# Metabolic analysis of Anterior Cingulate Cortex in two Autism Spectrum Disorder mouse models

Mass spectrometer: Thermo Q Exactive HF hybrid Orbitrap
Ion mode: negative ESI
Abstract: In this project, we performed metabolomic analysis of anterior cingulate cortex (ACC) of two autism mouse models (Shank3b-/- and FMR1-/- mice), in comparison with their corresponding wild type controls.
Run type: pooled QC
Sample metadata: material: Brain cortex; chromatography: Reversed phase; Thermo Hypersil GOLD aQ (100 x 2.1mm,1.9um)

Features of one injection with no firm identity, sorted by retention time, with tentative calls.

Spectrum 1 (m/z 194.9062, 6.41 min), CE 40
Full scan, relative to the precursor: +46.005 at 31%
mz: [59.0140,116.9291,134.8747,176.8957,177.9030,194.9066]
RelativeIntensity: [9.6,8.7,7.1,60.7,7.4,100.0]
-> Reads as inorganic or metal-containing ion.

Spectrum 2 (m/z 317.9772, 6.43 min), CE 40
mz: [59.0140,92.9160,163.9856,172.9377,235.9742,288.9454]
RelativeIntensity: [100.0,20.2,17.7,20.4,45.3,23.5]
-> Reads as salt cluster ion (C6H11NO8PNaK-).

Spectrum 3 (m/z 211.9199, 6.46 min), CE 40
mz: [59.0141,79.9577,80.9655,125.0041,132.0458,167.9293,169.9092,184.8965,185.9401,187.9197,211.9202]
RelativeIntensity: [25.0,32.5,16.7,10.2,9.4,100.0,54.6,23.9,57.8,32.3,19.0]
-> Reads as inorganic or metal-containing ion. The spectrum may be mixed.

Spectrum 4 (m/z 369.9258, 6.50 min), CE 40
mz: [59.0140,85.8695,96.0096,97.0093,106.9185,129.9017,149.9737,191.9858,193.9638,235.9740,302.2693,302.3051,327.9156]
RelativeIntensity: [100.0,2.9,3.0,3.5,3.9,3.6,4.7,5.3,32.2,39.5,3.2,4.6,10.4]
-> Reads as inorganic or metal-containing ion.

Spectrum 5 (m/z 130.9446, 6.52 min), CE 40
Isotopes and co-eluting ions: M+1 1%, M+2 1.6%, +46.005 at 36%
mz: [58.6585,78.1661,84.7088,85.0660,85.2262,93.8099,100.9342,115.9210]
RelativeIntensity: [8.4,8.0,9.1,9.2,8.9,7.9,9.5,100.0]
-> Reads as inorganic or metal-containing ion.

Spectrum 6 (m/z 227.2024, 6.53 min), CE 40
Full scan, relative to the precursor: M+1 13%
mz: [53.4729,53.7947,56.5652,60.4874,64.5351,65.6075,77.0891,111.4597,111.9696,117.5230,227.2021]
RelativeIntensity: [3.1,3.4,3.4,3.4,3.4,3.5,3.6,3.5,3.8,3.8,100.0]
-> Best ion formula, uncertain: C14H27O2-. A better scan would help confirm this.

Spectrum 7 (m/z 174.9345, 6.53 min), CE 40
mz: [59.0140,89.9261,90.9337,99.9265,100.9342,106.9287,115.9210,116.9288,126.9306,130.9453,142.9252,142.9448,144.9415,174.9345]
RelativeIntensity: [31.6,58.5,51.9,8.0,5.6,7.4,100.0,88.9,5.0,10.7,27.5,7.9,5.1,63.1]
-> Reads as inorganic or metal-containing ion. The spectrum may be mixed.

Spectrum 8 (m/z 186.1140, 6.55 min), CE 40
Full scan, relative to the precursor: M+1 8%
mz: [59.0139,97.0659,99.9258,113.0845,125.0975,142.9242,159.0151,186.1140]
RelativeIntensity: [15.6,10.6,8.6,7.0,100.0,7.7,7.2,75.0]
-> Tentatively 9-amino-9-oxononanoic acid, NC(=O)CCCCCCCC(=O)O (C9H17NO3, [M-H]-).
Structure candidates for C9H17NO3 [M-H]-, most likely first: 9-amino-9-oxononanoic acid, NC(=O)CCCCCCCC(=O)O 58%; 8-amino-2-methyl-8-oxooctanoic acid, CC(CCCCCC(N)=O)C(=O)O 4%; none of these 38%
Peaks: 59.0139: C2H3O2- loss of C7H13NO; 97.0659: C6H9O- loss of C3H7NO2; 125.0975: C8H13O- loss of CH3NO2; 186.1140: C9H16NO3- (precursor)

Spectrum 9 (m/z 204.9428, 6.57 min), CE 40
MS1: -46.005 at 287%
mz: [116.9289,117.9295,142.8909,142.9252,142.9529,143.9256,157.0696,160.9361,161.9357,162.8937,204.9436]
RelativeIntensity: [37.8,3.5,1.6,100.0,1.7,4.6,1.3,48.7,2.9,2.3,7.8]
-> Reads as inorganic or metal-containing ion.

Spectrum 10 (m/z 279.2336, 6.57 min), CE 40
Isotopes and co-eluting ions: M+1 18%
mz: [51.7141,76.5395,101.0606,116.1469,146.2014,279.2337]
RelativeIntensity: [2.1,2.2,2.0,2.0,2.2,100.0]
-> Best ion formula, uncertain: C18H31O2-. A better scan would help confirm this.

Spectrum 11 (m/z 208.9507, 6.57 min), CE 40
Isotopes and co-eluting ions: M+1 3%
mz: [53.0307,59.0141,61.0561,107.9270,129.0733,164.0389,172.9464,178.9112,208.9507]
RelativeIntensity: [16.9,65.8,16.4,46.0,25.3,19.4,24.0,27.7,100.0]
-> Reads as inorganic or metal-containing ion. A better scan would help confirm this.

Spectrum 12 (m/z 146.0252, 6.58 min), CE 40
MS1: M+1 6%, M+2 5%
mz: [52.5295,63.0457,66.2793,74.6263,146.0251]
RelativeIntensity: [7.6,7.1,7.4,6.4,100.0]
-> The ion is C8H4NO2-. A better scan would help confirm this.

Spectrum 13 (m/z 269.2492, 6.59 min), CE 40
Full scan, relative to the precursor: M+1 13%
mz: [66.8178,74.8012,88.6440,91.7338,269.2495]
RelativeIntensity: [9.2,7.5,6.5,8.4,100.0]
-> Best ion formula, uncertain: C17H33O2-. A better scan would help confirm this.

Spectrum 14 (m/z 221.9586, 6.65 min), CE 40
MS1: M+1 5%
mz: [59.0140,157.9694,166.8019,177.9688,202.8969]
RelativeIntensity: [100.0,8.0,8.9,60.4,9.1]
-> Losses from the precursor: CO2 to 177.9688. No confident formula. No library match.

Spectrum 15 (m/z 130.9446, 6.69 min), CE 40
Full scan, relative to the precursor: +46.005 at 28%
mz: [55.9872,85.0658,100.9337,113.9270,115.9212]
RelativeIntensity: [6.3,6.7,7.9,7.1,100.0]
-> Reads as inorganic or metal-containing ion.

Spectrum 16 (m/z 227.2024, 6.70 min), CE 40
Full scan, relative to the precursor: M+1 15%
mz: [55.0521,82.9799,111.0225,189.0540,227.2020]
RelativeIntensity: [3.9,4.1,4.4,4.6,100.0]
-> The ion is C14H27O2-.

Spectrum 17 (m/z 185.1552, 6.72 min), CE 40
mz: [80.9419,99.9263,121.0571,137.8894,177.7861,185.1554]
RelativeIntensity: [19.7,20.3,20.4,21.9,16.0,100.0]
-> The ion is C11H21O2-. The spectrum may be mixed.

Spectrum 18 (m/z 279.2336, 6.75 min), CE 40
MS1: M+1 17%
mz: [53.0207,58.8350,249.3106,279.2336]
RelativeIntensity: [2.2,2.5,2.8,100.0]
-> Best ion formula, uncertain: C18H31O2-. A better scan would help confirm this.

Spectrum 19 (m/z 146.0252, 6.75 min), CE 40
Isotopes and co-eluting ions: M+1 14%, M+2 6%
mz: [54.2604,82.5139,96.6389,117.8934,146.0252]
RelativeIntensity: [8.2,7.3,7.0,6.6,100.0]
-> Best ion formula, uncertain: C8H4NO2-. A better scan would help confirm this.
